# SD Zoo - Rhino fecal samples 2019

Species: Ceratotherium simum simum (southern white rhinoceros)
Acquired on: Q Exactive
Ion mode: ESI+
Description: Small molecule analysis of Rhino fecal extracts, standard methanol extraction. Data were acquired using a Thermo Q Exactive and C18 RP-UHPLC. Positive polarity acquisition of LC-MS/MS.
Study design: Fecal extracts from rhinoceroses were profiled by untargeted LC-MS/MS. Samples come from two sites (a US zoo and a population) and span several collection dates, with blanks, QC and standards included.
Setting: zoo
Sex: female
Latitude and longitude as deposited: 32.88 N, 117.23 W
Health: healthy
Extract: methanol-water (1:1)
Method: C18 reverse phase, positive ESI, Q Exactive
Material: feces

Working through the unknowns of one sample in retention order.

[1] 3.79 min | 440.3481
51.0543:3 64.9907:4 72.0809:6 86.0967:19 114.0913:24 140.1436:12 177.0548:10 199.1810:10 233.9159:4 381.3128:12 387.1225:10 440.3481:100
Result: Fragments with one fitting formula: 140.1436 C9H18N+, 114.0913 C6H12NO+, 86.0967 C5H12N+, 72.0809 C4H10N+. Commonly read as 86.0967 (leucine or isoleucine immonium), though other structures fit.

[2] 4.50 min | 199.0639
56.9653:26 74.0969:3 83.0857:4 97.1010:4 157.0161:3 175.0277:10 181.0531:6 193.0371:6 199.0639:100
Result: Losses from the precursor: H2O to 181.0531, C3H6 to 157.0161. Fragments with one fitting formula: 83.0857 C6H11+.

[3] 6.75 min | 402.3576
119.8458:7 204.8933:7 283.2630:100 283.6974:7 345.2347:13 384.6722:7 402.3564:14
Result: Tentative composition C23H48NO4+. (p = 0.71).
Annotated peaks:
  283.2630 C18H35O2+
  402.3564 C23H48NO4+ (precursor)

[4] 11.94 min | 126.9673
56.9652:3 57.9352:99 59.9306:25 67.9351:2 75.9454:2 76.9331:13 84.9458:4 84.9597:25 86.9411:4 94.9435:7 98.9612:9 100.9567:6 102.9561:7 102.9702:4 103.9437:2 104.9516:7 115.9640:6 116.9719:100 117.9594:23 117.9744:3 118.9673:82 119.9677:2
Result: Reads as inorganic or metal-containing ion. (p = 0.80)
